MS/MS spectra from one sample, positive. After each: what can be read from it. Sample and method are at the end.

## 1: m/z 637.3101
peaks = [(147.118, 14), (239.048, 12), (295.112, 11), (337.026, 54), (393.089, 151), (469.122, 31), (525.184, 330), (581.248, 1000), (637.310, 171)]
Candidate ion formulas, none certain: C27H50NaO15+ (score 0.73, explains 100%). The first would be C27H50O15 as [M+Na]+. Assuming C27H50NaO15+: fragments: 581.248 C23H42NaO15+, 525.184 C19H34NaO15+, 393.089 C11H21O15+, 337.026 C7H13O15+. Losses from the precursor: C4H8 to 581.248. Observed at 32.4 min.

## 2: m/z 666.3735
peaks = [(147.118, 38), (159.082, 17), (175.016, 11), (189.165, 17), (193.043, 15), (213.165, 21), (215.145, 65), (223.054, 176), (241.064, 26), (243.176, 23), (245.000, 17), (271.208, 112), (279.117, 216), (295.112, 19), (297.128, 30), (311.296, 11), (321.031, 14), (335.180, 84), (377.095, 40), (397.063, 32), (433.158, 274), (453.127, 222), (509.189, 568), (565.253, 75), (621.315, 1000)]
Candidate ion formulas, none certain: C35H58NO7P2+ (score 0.39, explains 100%). Losses from the precursor: C2H7N to 621.315. Observed at 32.5 min.

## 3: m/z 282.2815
peaks = [(95.086, 82, "C7H11+ loss of C11H25NO"), (97.066, 33, "C6H9O+ loss of C12H27N"), (97.102, 134, "C7H13+ loss of C11H23NO"), (100.077, 60, "C5H10NO+ loss of C13H26"), (109.102, 63, "C8H13+ loss of C10H23NO"), (111.081, 45, "C7H11O+ loss of C11H25N"), (111.118, 89, "C8H15+ loss of C10H21NO"), (114.092, 100, "C6H12NO+ loss of C12H24"), (121.102, 56, "C9H13+ loss of C9H23NO"), (123.118, 38, "C9H15+ loss of C9H21NO"), (125.097, 42, "C8H13O+ loss of C10H23N"), (125.134, 30, "C9H17+ loss of C9H19NO"), (128.108, 77, "C7H14NO+ loss of C11H22"), (135.118, 84, "C10H15+ loss of C8H21NO"), (139.113, 42, "C9H15O+ loss of C9H21N"), (142.124, 57, "C8H16NO+ loss of C10H20"), (149.134, 81, "C11H17+ loss of C7H19NO"), (156.140, 46, "C9H18NO+ loss of C9H18"), (163.150, 52), (170.155, 39, "C10H20NO+ loss of C8H16"), (177.165, 42), (184.171, 31, "C11H22NO+ loss of C7H14"), (191.181, 31), (198.187, 34, "C12H24NO+ loss of C6H12"), (212.203, 31, "C13H26NO+ loss of C5H10"), (247.244, 262, "C18H31+ loss of H2O + NH3"), (265.255, 252, "C18H33O+ loss of NH3"), (282.282, 1000, "precursor")]
A weak lead: FA 18:1 amide, C18H35NO, [M+H]+. Observed at 32.6 min.

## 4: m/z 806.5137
peaks = [(117.055, 25), (133.087, 23), (152.008, 682, "C3H3N3NaO3+"), (164.008, 15), (184.075, 215, "C10H11NNaO+"), (219.176, 515, "C15H23O+"), (241.158, 420, "C15H22NaO+"), (270.186, 21), (311.297, 88, "C20H39O2+"), (312.300, 40), (370.177, 1000, "C18H25N3NaO4+"), (382.179, 20), (588.345, 355, "C33H47N3NaO5+"), (806.513, 983, "precursor")]
Tentatively CC(C)Cc1cc(Cn2c(=O)n(Cc3cc(CC(C)C)c(O)c(C(C)(C)C)c3)c(=O)n(Cc3cc(CC(C)C)c(O)c(C(C)(C)C)c3)c2=O)cc(C(C)(C)C)c1O or a related isomer (C48H69N3O6, [M+Na]+). Likely class: Benzene and substituted derivatives. Observed at 32.6 min.
Ranked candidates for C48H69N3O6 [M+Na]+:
  Irganox 3114, CC(C)(C)c1cc(Cn2c(=O)n(Cc3cc(C(C)(C)C)c(O)c(C(C)(C)C)c3)c(=O)n(Cc3cc(C(C)(C)C)c(O)c(C(C)(C)C)c3)c2=O)cc(C(C)(C)C)c1O, p=0.30
  CC(C)Cc1cc(Cn2c(=O)n(Cc3cc(CC(C)C)c(O)c(C(C)(C)C)c3)c(=O)n(Cc3cc(CC(C)C)c(O)c(C(C)(C)C)c3)c2=O)cc(C(C)(C)C)c1O, p=0.03
  other, p=0.67

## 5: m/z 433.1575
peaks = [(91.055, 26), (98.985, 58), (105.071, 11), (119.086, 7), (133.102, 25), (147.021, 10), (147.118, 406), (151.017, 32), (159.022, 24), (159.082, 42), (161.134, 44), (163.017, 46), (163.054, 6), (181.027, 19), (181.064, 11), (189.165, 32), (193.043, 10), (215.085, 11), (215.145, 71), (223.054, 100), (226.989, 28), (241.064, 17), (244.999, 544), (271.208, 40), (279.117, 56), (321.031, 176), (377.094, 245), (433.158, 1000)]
Candidate ion formulas, none certain: C19H31O7P2+ (score 0.29, explains 96%). Losses from the precursor: C4H8 to 377.094. Low-mass fragments fit 161.134 C12H17+, 147.118 C11H15+. Observed at 32.7 min.

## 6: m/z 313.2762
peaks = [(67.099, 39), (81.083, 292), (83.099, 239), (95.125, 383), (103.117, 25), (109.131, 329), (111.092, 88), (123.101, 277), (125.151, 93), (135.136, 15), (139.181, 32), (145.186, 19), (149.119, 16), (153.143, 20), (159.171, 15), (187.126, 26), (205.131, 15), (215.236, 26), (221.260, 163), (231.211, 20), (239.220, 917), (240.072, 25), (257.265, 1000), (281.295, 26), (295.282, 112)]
Composition C19H37O3+; not identified further. A better scan would help confirm this. Some main peaks are unassigned, so the spectrum may be mixed. Observed at 32.8 min.

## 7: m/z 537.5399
peaks = [(247.208, 14), (256.219, 435), (257.166, 10), (265.182, 18), (281.205, 56), (282.245, 1000, "C17H32NO2+"), (504.124, 39), (505.193, 24), (519.433, 32), (520.155, 110), (521.247, 84), (528.490, 12)]
Tentative composition C34H69N2O2+. A better scan would help confirm this. Observed at 32.8 min.
Ranked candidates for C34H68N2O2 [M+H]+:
  N-[2-(hexadecanoylamino)ethyl]hexadecanamide, CCCCCCCCCCCCCCCC(=O)NCCNC(=O)CCCCCCCCCCCCCCC, p=0.13
  18-(hexadecanoylamino)octadecanamide, CCCCCCCCCCCCCCCC(=O)NCCCCCCCCCCCCCCCCCC(N)=O, p=0.03
  other, p=0.84

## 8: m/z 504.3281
peaks = [(92.035, 40), (98.867, 40), (98.872, 39), (108.045, 199), (137.167, 45), (163.113, 52, "C11H15O+"), (204.848, 42), (231.764, 64), (232.901, 46), (289.207, 43), (319.115, 71), (375.175, 1000, "C21H28O4P+ loss of C8H19N"), (431.237, 719, "C25H36O4P+ loss of C4H11N"), (463.854, 41), (476.569, 58), (487.299, 272), (496.691, 50)]
Tentative composition C29H47NO4P+. Observed at 32.9 min.
Ranked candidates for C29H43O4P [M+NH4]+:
  CC(C)(C)c1cc2c(c(C(C)(C)C)c1)OP(=O)(O)Oc1c(cc(C(C)(C)C)cc1C(C)(C)C)C2, p=0.47
  other, p=0.53

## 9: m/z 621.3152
peaks = [(159.069, 13), (215.142, 43), (223.089, 17), (241.159, 78, "C10H26O4P+"), (243.228, 14), (271.195, 137), (279.084, 58, "C21H11O+"), (295.051, 12), (335.158, 170), (351.156, 15), (377.091, 31), (433.168, 197), (434.096, 12), (453.165, 48), (509.219, 424), (565.254, 1000, "C29H43O7P2+ loss of C4H8"), (565.890, 43)]
Ion C33H51O7P2+, likely [M+H]+ of C33H50O7P2; structure open. Likely class: Benzene and substituted derivatives. A better scan would help confirm this. Observed at 32.9 min.
Ranked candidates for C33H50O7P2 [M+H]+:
  CC(C)(C)c1ccc(OP2OCC3(CO2)COP(=O)(Oc2ccc(C(C)(C)C)cc2C(C)(C)C)OC3)c(C(C)(C)C)c1, p=0.29
  CC(C)(C)c1ccc(OP2(=O)OCC3(CO2)COP(=O)(c2ccc(C(C)(C)C)cc2C(C)(C)C)OC3)c(C(C)(C)C)c1 (in silico), p=0.03
  other, p=0.68

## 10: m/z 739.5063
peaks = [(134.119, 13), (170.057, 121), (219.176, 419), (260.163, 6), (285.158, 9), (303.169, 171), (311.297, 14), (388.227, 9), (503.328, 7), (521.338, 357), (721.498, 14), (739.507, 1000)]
Candidate ion formulas, none certain: C42H67N4O7+ (score 0.30, explains 100%). Low-mass fragments fit 170.057 C6H8N3O3+. Observed at 33.0 min.

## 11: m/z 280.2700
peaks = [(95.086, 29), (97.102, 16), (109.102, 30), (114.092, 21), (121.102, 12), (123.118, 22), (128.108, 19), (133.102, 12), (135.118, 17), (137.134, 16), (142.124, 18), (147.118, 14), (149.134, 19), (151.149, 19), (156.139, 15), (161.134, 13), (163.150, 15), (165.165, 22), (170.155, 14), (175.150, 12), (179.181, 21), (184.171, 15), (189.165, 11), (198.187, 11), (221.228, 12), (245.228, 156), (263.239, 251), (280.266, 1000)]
Not annotated. Observed at 33.1 min.

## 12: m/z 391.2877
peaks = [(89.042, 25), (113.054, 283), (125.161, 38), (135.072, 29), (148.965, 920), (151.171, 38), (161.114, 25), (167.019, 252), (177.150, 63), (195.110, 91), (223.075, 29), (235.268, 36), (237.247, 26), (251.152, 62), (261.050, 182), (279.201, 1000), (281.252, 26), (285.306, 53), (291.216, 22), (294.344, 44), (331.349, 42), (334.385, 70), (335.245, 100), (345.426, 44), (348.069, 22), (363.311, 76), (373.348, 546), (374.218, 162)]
Tentative composition C24H39O4+. Some main peaks are unassigned, so the spectrum may be mixed. Observed at 33.2 min.

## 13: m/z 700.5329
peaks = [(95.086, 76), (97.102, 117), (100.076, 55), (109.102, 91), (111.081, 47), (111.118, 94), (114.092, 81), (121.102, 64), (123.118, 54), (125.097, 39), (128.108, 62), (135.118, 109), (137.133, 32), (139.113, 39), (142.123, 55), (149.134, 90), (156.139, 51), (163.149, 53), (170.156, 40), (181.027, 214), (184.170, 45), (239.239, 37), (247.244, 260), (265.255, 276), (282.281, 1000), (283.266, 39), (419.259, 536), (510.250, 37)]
Candidate ion formulas, none certain: C39H75NO7P+ (score 0.87, explains 100%). The first would be C39H74NO7P as [M+H]+. Assuming C39H75NO7P+: main product ions: 419.259 C21H40O6P+, 282.281 C18H36NO+, 265.255 C18H33O+, 247.244 C18H31+, 184.170 C11H22NO+, 181.027 C5H10O5P+, 163.149 C12H19+, 156.139 C9H18NO+, 149.134 C11H17+, 142.123 C8H16NO+, 135.118 C10H15+, 128.108 C7H14NO+, 123.118 C9H15+, 121.102 C9H13+, 114.092 C6H12NO+, 111.118 C8H15+, 111.081 C7H11O+, 109.102 C8H13+, 100.076 C5H10NO+, 97.102 C7H13+, 95.086 C7H11+. Observed at 33.2 min.

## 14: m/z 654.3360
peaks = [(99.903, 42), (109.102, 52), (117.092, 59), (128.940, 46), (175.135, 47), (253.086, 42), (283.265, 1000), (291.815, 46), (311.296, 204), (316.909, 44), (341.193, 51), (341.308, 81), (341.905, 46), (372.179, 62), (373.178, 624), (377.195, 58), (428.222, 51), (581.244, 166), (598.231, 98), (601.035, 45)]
Low-mass fragments fit 117.092 C6H13O2+, 109.102 C8H13+. Observed at 33.3 min.

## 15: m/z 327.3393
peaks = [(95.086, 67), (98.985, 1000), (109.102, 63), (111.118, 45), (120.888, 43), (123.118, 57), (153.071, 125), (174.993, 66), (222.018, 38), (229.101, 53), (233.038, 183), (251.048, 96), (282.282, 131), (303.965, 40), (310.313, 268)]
Tentative composition C20H43N2O+. A better scan would help confirm this. Observed at 33.3 min.

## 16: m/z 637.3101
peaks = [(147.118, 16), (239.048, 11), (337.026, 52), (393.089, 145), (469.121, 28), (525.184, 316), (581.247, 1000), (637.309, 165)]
Candidate ion formulas, none certain: C33H49O10S+ (score 0.10, explains 96%). Losses from the precursor: C4H8 to 581.247. Observed at 33.5 min.

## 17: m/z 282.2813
peaks = [(95.086, 83, "C7H11+ loss of C11H25NO"), (97.066, 37, "C6H9O+ loss of C12H27N"), (97.102, 139, "C7H13+ loss of C11H23NO"), (100.077, 67, "C5H10NO+ loss of C13H26"), (109.102, 65, "C8H13+ loss of C10H23NO"), (111.081, 48, "C7H11O+ loss of C11H25N"), (111.118, 102, "C8H15+ loss of C10H21NO"), (114.092, 113, "C6H12NO+ loss of C12H24"), (121.102, 57, "C9H13+ loss of C9H23NO"), (123.118, 45, "C9H15+ loss of C9H21NO"), (125.097, 48, "C8H13O+ loss of C10H23N"), (125.134, 36, "C9H17+ loss of C9H19NO"), (128.108, 90, "C7H14NO+ loss of C11H22"), (135.118, 94, "C10H15+ loss of C8H21NO"), (139.113, 42, "C9H15O+ loss of C9H21N"), (142.124, 64, "C8H16NO+ loss of C10H20"), (149.134, 81, "C11H17+ loss of C7H19NO"), (153.129, 35, "C10H17O+ loss of C8H19N"), (156.140, 48, "C9H18NO+ loss of C9H18"), (163.150, 60), (170.155, 40, "C10H20NO+ loss of C8H16"), (177.165, 39), (184.171, 35, "C11H22NO+ loss of C7H14"), (198.187, 32, "C12H24NO+ loss of C6H12"), (212.202, 34, "C13H26NO+ loss of C5H10"), (247.244, 304, "C18H31+ loss of H2O + NH3"), (265.255, 284, "C18H33O+ loss of NH3"), (282.281, 1000, "precursor")]
A weak lead: FA 18:1 amide, C18H35NO, [M+H]+. Observed at 33.6 min.

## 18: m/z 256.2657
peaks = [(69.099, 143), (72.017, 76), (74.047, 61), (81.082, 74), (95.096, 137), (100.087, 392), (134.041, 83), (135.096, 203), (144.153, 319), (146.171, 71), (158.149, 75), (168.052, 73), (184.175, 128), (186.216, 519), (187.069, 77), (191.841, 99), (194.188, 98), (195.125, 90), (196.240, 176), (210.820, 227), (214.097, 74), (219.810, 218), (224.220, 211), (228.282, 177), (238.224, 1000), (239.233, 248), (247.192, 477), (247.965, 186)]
Tentative composition C16H34NO+. Some main peaks are unassigned, so the spectrum may be mixed. Observed at 33.7 min.

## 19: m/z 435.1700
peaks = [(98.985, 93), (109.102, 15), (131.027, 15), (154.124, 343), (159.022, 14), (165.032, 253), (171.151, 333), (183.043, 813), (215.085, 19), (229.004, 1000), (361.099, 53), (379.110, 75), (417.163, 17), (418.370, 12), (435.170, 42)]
Low-mass fragments fit 171.151 C9H19N2O+, 154.124 C9H16NO+. Observed at 33.7 min.

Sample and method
Organism: Mus musculus
MS platform: LTQ Orbitrap Velos
Preparation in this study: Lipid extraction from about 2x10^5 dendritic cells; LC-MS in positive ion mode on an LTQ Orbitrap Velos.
This injection: material: dendritic cells; time: 12 h; treatment: mock inoculum; method: lipidomics, positive mode, LTQ Orbitrap Velos
Study: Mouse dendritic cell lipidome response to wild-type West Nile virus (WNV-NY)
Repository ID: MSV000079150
